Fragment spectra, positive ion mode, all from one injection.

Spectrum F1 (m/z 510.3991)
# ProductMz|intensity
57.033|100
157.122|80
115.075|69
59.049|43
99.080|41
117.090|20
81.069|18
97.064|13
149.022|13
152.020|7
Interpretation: Likely formula C26H52O8 ([M+NH4]+, ion C26H56NO8+). Likely class: Organooxygen compounds. Estimated probability 0.73. Retention time: 1004 s.
Possible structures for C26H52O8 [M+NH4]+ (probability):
  C=CCOCC(C)OCC(C)OCC(C)OCC(C)OCC(C)OCC(C)OCC(C)OCC (in silico) 8%
  C=CCOC(C)COC(C)COC(C)COC(C)COC(C)COC(C)COC(C)COCC (in silico) 4%
  none of these 88%
Peaks:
  57.033 C3H5O+
  59.049 C3H7O+
  81.069 C6H9+
  97.064 C6H9O+
  99.080 C6H11O+
  115.075 C6H11O2+
  117.090 C6H13O2+
  149.022 C8H5O3+
  157.122 C9H17O2+

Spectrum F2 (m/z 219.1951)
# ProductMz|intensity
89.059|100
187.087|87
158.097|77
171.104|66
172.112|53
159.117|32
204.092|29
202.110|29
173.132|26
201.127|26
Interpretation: Tentative composition C12H27O3+. Retention time: 1010 s.

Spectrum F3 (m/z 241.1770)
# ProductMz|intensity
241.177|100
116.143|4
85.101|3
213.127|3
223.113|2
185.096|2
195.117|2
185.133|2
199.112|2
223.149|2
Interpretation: The ion is C12H26NaO3+. Another ion of the same compound would help confirm this. Retention time: 1011 s.

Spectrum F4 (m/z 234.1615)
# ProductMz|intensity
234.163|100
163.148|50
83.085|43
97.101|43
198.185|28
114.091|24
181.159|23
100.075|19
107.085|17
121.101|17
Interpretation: Neutral losses: HCl to 198.185. Small ions: 163.148 C12H19+, 121.101 C9H13+, 114.091 C6H12NO+, 107.085 C8H11+, 100.075 C5H10NO+, 97.101 C7H13+, 83.085 C6H11+. Retention time: 1007 s.

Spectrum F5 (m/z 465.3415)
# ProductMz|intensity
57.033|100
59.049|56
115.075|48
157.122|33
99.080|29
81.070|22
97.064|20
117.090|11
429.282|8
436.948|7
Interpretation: Likely formula C24H48O8 ([M+H]+, ion C24H49O8+). Estimated probability 0.88. Retention time: 1009 s.
Possible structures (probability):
  C=CCOCC(C)OCC(C)OCC(C)OCC(C)OCC(C)OCC(C)OCC(C)O as [M+H]+ (in silico) 16%
  PPG (8), CC(O)COC(C)COC(C)COC(C)COC(C)COC(C)COC(C)COC(C)CO as [M+H-H2O]+ 10%
  none of these 74%
Peaks:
  57.033 C3H5O+
  59.049 C3H7O+
  81.070 C6H9+
  97.064 C6H9O+
  99.080 C6H11O+
  115.075 C6H11O2+
  117.090 C6H13O2+
  157.122 C9H17O2+

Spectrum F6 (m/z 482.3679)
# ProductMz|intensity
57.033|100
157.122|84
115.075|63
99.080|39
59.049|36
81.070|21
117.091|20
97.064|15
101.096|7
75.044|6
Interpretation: Likely formula C24H48O8 ([M+NH4]+, ion C24H52NO8+). Estimated probability 0.89. Retention time: 1006 s.
Possible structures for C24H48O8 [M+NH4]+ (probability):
  C=CCOCC(C)OCC(C)OCC(C)OCC(C)OCC(C)OCC(C)OCC(C)O (in silico) 22%
  none of these 78%
Peaks:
  57.033 C3H5O+
  59.049 C3H7O+
  75.044 C3H7O2+
  81.070 C6H9+
  97.064 C6H9O+
  99.080 C6H11O+
  101.096 C6H13O+
  115.075 C6H11O2+
  117.091 C6H13O2+
  157.122 C9H17O2+

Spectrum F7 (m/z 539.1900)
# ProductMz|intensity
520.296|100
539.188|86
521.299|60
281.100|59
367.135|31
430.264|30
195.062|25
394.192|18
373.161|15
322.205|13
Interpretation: Tentative composition C27H32NaO10+. This scan alone may not settle the call. Retention time: 990 s.

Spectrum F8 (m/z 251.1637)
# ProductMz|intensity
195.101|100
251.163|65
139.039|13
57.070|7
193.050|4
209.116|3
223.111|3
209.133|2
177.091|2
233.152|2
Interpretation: Tentatively 3,5-Di-Tert-Butyl-4-Hydroxybenzoic Acid, CC(C)(C)c1cc(C(=O)O)cc(C(C)(C)C)c1O (C15H22O3, [M+H]+). Estimated probability 0.56. Retention time: 1005 s.
Possible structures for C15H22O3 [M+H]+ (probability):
  3,5-Di-Tert-Butyl-4-Hydroxybenzoic Acid, CC(C)(C)c1cc(C(=O)O)cc(C(C)(C)C)c1O 56%
  none of these 44%
Peaks:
  57.070 C4H9+
  139.039 C7H7O3+
  195.101 C11H15O3+ loss of C4H8
  251.163 precursor

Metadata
Source given for the study: environmental samples
MS platform: Q Exactive
Study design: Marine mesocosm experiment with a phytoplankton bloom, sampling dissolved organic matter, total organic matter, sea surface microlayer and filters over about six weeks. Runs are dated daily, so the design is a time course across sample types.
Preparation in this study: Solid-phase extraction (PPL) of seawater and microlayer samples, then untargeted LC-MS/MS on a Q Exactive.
Sample metadata: extract: solid-phase extraction (PPL); material: dissolved organic matter; setting: seaspray mesocosm
Project: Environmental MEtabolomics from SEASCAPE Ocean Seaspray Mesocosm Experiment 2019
